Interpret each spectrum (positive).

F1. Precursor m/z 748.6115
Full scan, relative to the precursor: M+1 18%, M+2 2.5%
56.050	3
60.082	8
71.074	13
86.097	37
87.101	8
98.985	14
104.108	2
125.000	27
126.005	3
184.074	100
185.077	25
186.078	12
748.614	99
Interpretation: Fragments with one fitting formula: 86.097 C5H12N+, 60.082 C3H10N+. tR 862 s.

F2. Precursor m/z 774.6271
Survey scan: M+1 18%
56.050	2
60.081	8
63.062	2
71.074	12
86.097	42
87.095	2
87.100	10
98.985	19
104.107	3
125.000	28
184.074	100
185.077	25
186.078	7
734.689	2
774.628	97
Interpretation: Fragments with one fitting formula: 86.097 C5H12N+, 60.081 C3H10N+. tR 865 s.

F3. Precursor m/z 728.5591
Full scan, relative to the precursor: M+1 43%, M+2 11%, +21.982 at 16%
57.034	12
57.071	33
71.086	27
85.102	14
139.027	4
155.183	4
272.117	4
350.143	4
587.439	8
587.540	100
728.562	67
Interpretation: Tentative composition C41H79NO7P+. tR 868 s.

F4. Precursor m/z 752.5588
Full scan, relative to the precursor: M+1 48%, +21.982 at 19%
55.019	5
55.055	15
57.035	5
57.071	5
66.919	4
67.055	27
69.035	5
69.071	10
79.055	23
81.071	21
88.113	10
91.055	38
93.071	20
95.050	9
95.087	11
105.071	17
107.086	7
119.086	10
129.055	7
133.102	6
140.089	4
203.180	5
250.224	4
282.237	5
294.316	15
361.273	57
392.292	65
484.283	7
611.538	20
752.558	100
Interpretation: Fragments with one fitting formula: 133.102 C10H13+, 129.055 C6H9O3+, 119.086 C9H11+, 107.086 C8H11+, 105.071 C8H9+, 95.050 C6H7O+, 91.055 C7H7+, 88.113 C5H14N+, 81.071 C6H9+, 79.055 C6H7+, 67.055 C5H7+. tR 871 s.

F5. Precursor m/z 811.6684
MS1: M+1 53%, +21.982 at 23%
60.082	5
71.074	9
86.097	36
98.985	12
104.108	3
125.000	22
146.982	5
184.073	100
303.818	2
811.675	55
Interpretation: Probably SM 42:3;O2, C47H91N2O6P, as [M+H]+. (p = 0.78). tR 881 s.
Fragment ions: m/z 811.675 C47H92N2O6P+ precursor; m/z 184.073 C5H15NO4P+; m/z 125.000 C2H6O4P+; m/z 98.985 H4O4P+; m/z 86.097 C5H12N+; m/z 60.082 C3H10N+

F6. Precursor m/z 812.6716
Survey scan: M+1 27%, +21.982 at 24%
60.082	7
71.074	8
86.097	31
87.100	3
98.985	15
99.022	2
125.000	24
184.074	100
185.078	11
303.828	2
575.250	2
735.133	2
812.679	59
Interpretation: Probably SM 42:3;O2, C47H91N2O6P, as [M+H]+. What was isolated is the M+1 isotope of that ion. (p = 0.72). tR 883 s.

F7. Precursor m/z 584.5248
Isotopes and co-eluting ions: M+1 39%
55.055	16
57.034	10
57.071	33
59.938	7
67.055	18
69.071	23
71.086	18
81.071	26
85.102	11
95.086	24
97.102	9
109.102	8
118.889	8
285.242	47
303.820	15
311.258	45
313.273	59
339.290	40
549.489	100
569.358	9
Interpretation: Composition C35H70NO5+; not identified further. tR 883 s.

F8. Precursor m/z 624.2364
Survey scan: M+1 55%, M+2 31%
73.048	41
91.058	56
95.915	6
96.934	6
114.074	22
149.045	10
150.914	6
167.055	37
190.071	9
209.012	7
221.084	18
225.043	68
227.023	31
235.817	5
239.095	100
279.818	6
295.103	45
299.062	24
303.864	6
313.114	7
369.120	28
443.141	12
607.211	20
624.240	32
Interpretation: Reads as siloxane background ion. (p = 0.95). tR 893 s.

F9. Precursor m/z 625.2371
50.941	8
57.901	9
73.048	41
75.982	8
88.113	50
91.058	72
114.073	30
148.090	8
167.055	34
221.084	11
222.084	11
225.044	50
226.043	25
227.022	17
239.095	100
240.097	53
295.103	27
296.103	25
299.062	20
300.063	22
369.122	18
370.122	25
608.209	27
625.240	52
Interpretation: Reads as siloxane background ion. (p = 0.95). tR 893 s.

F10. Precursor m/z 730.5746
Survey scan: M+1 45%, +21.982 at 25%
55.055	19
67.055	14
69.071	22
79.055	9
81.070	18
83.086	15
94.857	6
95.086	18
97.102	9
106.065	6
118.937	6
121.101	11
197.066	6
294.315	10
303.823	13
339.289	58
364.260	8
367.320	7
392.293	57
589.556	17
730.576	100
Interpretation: Tentative composition C41H81NO7P+. This spectrum alone may not be enough to confirm it. tR 913 s.

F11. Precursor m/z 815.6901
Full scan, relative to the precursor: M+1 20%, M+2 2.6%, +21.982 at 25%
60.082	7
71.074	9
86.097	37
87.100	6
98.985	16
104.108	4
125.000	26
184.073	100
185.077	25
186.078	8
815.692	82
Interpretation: Composition C47H94N2O6P+; not identified further. What was isolated is the M+2 isotope of that ion. tR 917 s.

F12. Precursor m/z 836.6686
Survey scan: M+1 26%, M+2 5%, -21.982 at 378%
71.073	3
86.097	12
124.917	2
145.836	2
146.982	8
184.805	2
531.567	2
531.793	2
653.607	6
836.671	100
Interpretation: Probably SM 42:2;O2, C47H93N2O6P, as [M+Na]+. What was isolated is the M+1 isotope of that ion. (p = 0.86). tR 918 s.

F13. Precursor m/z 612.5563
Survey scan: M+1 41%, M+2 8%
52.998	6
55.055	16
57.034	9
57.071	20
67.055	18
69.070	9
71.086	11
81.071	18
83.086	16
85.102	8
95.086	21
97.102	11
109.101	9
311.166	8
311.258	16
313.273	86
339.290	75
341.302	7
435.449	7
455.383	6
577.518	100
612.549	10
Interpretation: Composition C37H74NO5+; not identified further. tR 924 s.

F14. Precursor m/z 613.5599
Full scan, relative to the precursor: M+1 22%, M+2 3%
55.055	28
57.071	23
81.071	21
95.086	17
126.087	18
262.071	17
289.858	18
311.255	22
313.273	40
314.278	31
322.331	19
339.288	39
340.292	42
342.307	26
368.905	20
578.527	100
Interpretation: Composition C37H74NO5+; not identified further. What was isolated is the M+1 isotope of that ion. tR 926 s.

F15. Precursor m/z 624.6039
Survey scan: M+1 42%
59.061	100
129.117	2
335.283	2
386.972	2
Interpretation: Fragments with one fitting formula: 59.061 C2H7N2+. Candidate ion formulas, none certain: C38H78N3O3+ (score 0.16, explains 73%). tR 933 s.

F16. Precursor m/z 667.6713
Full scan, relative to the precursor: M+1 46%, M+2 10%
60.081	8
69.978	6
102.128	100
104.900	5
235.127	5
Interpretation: Candidate ion formulas, none certain: C42H87N2O3+ (score 0.80, explains 65%). If right, neutral C42H86N2O3, [M+H]+. Under C42H87N2O3+: fragments: 102.128 C6H16N+, 60.081 C3H10N+. tR 935 s.

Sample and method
Sample origin: Mus musculus
Mass spectrometer: Thermo Q Exactive HF hybrid Orbitrap
Material: Cultured cells
Treatment: vehicle
Sample: vehicle: Vehicle; chromatography: HILIC; WatersTM CSH-C18 (2.1 x100 mm, 1.7 μm)
Project: Targeting Pancreatic Cancer Metabolic Dependencies through Glutamine Antagonism (Lipidomics mus musculus)
Repository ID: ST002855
